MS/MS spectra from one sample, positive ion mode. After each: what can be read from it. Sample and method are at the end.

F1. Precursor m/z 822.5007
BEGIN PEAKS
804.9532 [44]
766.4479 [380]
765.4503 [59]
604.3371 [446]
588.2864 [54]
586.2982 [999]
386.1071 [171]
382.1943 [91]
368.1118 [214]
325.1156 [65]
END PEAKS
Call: C48H69N3NaO7+; most likely C48H69N3O7 as [M+Na]+. No structure assigned. A better scan would help confirm this. Confidence 0.82. Retention time: 13.8 min.
Peaks: 765.4503: C45H62N2NaO7+ loss of C3H7N | 766.4479: C44H61N3NaO7+ loss of C4H8
Chance of each structure for C48H69N3O7 [M+Na]+: 5% CC(C)(C)c1cc(Cn2c(=O)n(Cc3cc(C(C)(C)C)c(O)c(C(C)(C)C)c3)c(=O)n(Cc3cc(C(C)(C)C)c(O)c(C(C)(C)CO)c3)c2=O)cc(C(C)(C)C)c1O (in silico) | 3% CC(C)(C)c1cc(Cn2c(=O)n(Cc3cc(C(C)(C)C)c(O)c(C(C)(C)C)c3)c(=O)n(C(O)c3cc(C(C)(C)C)c(O)c(C(C)(C)C)c3)c2=O)cc(C(C)(C)C)c1O (in silico) | 3% CC(C)(C)c1cc(Cn2c(=O)n(Cc3cc(C(C)(C)C)c(O)c(C(C)(C)C)c3)c(=O)n(Cc3cc(C(C)(C)C)c(O)c(C(C)(C)C)c3O)c2=O)cc(C(C)(C)C)c1O (in silico) | 89% something else

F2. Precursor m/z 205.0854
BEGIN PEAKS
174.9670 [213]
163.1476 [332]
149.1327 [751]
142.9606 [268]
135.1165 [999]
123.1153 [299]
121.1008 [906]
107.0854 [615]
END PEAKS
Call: The ion is C12H13O3+. A better scan would help confirm this. Retention time: 13.8 min.

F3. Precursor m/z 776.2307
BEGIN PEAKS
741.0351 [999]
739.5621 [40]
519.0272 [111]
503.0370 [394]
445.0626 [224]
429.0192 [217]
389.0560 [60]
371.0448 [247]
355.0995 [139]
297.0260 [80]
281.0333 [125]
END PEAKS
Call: Likely siloxane background ion. A better scan would help confirm this. Confidence 0.93. Retention time: 13.8 min.

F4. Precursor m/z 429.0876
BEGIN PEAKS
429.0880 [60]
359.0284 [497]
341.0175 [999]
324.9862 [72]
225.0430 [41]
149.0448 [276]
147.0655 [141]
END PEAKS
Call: Likely siloxane background ion. Confidence 0.95. Retention time: 13.9 min.

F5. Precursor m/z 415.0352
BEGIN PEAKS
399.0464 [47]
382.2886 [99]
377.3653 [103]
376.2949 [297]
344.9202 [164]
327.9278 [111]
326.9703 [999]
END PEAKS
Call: Likely inorganic or metal-containing ion. A better scan would help confirm this. Confidence 0.78. Retention time: 13.9 min.

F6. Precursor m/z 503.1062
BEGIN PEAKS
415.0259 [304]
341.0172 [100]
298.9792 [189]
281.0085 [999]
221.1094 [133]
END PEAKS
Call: Likely siloxane background ion. A better scan would help confirm this. Confidence 0.93. Retention time: 14.1 min.

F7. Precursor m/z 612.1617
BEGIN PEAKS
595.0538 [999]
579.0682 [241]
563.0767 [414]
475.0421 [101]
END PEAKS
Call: Likely siloxane background ion. A better scan would help confirm this. Confidence 0.93. Retention time: 14.1 min.

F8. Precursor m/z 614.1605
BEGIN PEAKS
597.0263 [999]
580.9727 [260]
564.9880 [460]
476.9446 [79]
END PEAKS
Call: Likely siloxane background ion. A better scan would help confirm this. Confidence 0.93. Retention time: 14.1 min.

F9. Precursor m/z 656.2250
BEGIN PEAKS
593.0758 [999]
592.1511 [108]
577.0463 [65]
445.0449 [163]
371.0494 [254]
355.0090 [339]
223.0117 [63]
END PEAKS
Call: Likely siloxane background ion. A better scan would help confirm this. Confidence 0.93. Retention time: 14.2 min.

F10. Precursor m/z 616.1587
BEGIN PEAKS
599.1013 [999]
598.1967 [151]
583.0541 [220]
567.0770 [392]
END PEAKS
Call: Likely siloxane background ion. A better scan would help confirm this. Confidence 0.93. Retention time: 14.3 min.

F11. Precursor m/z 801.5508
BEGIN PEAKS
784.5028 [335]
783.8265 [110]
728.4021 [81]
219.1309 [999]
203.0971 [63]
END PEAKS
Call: Tentative composition C48H73N4O6+. A better scan would help confirm this. Some main peaks are unassigned, so the spectrum may be mixed. Retention time: 14.4 min.

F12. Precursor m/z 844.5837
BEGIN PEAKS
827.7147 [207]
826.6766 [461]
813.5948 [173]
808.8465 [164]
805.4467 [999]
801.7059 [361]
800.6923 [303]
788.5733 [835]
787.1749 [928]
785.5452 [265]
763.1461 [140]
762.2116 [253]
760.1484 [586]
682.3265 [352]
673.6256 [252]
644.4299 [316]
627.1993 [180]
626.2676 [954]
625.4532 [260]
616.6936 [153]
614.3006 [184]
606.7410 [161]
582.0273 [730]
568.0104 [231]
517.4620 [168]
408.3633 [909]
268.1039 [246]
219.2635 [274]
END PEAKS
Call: Tentative composition C49H83NO8P+. A better scan would help confirm this. Some main peaks are unassigned, so the spectrum may be mixed. Retention time: 14.4 min.

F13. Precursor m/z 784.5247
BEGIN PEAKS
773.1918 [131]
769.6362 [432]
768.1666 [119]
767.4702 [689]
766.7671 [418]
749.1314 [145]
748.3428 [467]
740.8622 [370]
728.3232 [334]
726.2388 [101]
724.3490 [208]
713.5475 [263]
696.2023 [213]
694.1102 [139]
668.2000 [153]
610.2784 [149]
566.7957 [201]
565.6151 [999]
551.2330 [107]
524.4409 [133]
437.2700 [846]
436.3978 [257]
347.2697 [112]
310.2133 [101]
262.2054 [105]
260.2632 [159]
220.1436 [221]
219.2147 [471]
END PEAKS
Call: Tentative composition C48H70N3O6+. Another ion of the same compound would help confirm this. Retention time: 14.5 min.

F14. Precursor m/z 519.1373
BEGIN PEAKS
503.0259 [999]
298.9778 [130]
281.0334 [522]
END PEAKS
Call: Likely siloxane background ion. A better scan would help confirm this. Confidence 0.93. Retention time: 14.5 min.

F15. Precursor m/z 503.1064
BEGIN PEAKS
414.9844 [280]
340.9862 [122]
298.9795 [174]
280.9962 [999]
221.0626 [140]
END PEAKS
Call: Likely siloxane background ion. A better scan would help confirm this. Confidence 0.93. Retention time: 14.6 min.

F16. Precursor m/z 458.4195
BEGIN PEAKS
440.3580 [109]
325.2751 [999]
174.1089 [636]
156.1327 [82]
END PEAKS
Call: Tentative composition C27H56NO4+. A better scan would help confirm this. Some main peaks are unassigned, so the spectrum may be mixed. Retention time: 14.6 min.

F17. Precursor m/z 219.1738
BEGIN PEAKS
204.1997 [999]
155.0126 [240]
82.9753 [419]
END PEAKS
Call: Tentative composition C15H23O+. A better scan would help confirm this. Retention time: 14.7 min.

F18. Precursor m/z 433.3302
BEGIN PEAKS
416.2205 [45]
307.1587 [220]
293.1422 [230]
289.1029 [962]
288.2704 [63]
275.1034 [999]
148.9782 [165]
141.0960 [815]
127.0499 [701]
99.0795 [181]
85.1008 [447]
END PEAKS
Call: Tentative composition C27H45O4+. A better scan would help confirm this. Some main peaks are unassigned, so the spectrum may be mixed. Retention time: 14.7 min.

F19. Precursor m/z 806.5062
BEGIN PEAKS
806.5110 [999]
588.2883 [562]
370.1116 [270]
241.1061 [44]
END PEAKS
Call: C48H69N3NaO6+; most likely C48H69N3O6 as [M+Na]+. No structure assigned. A better scan would help confirm this. Confidence 0.75. Retention time: 14.7 min.
Chance of each structure for C48H69N3O6 [M+Na]+: 30% Irganox 3114, CC(C)(C)c1cc(Cn2c(=O)n(Cc3cc(C(C)(C)C)c(O)c(C(C)(C)C)c3)c(=O)n(Cc3cc(C(C)(C)C)c(O)c(C(C)(C)C)c3)c2=O)cc(C(C)(C)C)c1O | 70% something else

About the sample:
Mass spectrometer: LTQ Velos ETD
Preparation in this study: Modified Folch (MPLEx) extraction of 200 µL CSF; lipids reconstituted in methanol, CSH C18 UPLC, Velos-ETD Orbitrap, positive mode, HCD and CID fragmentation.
Method: lipidomics LC-MS/MS positive mode
Run type: pooled QC
Project: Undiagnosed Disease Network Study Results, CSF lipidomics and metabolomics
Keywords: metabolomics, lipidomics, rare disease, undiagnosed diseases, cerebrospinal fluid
